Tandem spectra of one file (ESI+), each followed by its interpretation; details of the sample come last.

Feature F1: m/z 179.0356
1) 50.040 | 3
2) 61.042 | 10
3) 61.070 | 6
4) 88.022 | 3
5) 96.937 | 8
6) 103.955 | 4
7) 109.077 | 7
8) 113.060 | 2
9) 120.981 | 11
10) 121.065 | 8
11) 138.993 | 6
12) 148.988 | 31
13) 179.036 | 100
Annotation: Fragments with one fitting formula: 113.060 C6H9O2+. Formula: undetermined. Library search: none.

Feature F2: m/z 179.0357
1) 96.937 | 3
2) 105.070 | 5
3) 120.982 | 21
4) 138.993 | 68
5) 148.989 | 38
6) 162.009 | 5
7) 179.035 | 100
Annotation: Probably not a sample metabolite as such: iron adduct ion, FeC3H13N3O2+.

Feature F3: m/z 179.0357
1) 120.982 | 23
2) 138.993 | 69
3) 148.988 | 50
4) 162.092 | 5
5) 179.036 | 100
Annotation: Probably not a sample metabolite as such: iron adduct ion, FeC3H13N3O2+.

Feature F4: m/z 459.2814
1) 87.044 | 10 (C4H7O2+)
2) 89.060 | 100 (C4H9O2+)
3) 117.091 | 20 (C6H13O2+)
4) 133.086 | 20 (C6H13O3+)
5) 252.205 | 6
6) 441.342 | 10
Annotation: Tentatively decaethylene glycol, OCCOCCOCCOCCOCCOCCOCCOCCOCCOCCO (C20H42O11, [M+H]+). Likely class: Organooxygen compounds.
Structure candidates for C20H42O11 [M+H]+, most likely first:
  59% decaethylene glycol, OCCOCCOCCOCCOCCOCCOCCOCCOCCOCCO
  41% something else

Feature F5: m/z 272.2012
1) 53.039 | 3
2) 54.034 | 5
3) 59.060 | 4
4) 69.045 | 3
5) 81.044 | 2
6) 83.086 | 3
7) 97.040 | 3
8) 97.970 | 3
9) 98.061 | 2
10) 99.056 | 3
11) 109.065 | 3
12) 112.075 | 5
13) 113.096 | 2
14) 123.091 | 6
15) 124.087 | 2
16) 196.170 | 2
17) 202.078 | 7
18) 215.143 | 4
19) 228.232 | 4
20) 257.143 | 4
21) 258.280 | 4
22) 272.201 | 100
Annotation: Fragments with one fitting formula: 109.065 C7H9O+, 98.061 C5H8NO+, 69.045 C3H5N2+, 59.060 C2H7N2+, 54.034 C3H4N+, 53.039 C4H5+. Formula: undetermined. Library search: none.

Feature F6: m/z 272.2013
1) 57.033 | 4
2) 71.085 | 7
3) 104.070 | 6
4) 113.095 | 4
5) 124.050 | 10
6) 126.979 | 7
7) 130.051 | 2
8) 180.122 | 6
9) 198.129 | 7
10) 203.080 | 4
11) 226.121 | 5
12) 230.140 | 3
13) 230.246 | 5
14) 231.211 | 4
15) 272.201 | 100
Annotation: Fragments with one fitting formula: 71.085 C5H11+, 57.033 C3H5O+. Formula: undetermined. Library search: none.

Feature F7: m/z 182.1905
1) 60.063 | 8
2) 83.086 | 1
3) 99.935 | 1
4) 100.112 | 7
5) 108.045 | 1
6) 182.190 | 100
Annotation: The ion is C12H24N+.

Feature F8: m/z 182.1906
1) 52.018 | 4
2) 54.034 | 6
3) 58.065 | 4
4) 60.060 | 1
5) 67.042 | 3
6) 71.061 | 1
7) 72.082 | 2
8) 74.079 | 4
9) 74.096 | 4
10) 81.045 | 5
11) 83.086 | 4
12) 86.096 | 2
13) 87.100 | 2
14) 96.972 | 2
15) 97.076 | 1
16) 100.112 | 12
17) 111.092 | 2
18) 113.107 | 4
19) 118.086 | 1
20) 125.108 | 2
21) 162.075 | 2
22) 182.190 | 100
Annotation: The ion is C12H24N+.

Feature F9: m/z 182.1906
1) 55.054 | 4 (C4H7+)
2) 83.085 | 5 (C6H11+ (C6H13N lost))
3) 100.112 | 2 (C6H14N+ (C6H10 lost))
4) 114.035 | 3
5) 150.113 | 6
6) 182.190 | 100 (C12H24N+ (precursor))
Annotation: The ion is C12H24N+.

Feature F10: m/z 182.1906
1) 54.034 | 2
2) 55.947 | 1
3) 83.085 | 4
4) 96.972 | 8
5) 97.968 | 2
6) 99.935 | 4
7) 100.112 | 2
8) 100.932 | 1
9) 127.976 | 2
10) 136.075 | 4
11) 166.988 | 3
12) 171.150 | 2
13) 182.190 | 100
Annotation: Tentative composition C12H24N+.

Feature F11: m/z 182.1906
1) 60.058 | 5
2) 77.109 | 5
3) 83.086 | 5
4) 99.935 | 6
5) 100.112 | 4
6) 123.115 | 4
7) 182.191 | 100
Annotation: The ion is C12H24N+.

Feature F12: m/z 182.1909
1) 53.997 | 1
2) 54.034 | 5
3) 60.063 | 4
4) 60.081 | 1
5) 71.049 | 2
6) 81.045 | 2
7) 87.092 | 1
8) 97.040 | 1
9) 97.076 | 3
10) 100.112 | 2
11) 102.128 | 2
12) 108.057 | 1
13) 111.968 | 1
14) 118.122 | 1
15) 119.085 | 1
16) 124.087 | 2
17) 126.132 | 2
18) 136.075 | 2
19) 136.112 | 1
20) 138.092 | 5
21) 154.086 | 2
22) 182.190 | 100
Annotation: Ion C12H24N+, likely [M+H]+ of C12H23N; structure open.

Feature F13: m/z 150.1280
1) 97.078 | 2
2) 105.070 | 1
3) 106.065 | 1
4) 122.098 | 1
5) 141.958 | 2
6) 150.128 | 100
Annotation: The ion is C10H16N+.

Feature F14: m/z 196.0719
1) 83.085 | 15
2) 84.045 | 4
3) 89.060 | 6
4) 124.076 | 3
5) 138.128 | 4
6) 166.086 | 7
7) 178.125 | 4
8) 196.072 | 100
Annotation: Fragments with one fitting formula: 124.076 C7H10NO+, 89.060 C4H9O2+, 84.045 C4H6NO+, 83.085 C6H11+. Often a marker: 89.060 (polyethylene glycol unit), 84.045 (glutamate or glutamine fragment); isomers are possible. Formula: undetermined. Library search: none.

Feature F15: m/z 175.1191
1) 54.034 | 3 (C3H4N+)
2) 60.055 | 16
3) 67.054 | 7
4) 70.065 | 19 (C4H8N+)
5) 72.081 | 4 (C4H10N+)
6) 74.097 | 7 (C4H12N+)
7) 81.044 | 5 (C4H5N2+ (C2H10N2O2 lost))
8) 85.076 | 5 (C4H9N2+ (C2H6N2O2 lost))
9) 88.075 | 5 (C4H10NO+ (C2H5N3O lost))
10) 112.087 | 6 (C5H10N3+ (CH5NO2 lost))
11) 114.111 | 2
12) 116.071 | 17 (C5H10NO2+ (CH5N3 lost))
13) 130.098 | 8 (C5H12N3O+ (CH3NO lost))
14) 131.969 | 6
15) 158.097 | 13
16) 175.120 | 100 (C6H15N4O2+ (precursor))
Annotation: Tentatively Arginine, NC(N)=NCCCC(N)C(=O)O (C6H14N4O2, [M+H]+). Likely class: Carboxylic acids and derivatives.
Structure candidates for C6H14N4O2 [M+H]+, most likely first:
  66% Arginine, NC(N)=NCCCC(N)C(=O)O
  34% something else

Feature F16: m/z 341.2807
1) 57.070 | 7 (C4H9+)
2) 59.060 | 76 (C2H7N2+)
3) 65.038 | 6 (C5H5+)
4) 71.085 | 14 (C5H11+)
5) 83.085 | 12 (C6H11+)
6) 91.054 | 12 (C7H7+)
7) 97.101 | 5 (C7H13+)
8) 100.112 | 63 (C6H14N+)
9) 119.085 | 98 (C9H11+)
10) 120.089 | 11
11) 131.072 | 5
12) 131.085 | 5 (C10H11+)
13) 133.086 | 5
14) 159.068 | 10
15) 174.091 | 52 (C11H12NO+)
16) 181.160 | 6
17) 196.170 | 6 (C12H22NO+)
18) 198.185 | 92 (C12H24NO+)
19) 216.196 | 100 (C12H26NO2+)
20) 224.164 | 8 (C13H22NO2+)
21) 283.175 | 5
22) 323.269 | 9 (C19H35N2O2+ (H2O lost))
Annotation: Likely CUDA (internal standard), O=C(O)CCCCCCCCCCCNC(=O)NC1CCCCC1 or a close isomer (C19H36N2O3, [M+H]+).
Structure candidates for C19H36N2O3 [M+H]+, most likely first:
  76% CUDA (internal standard), O=C(O)CCCCCCCCCCCNC(=O)NC1CCCCC1
  24% something else
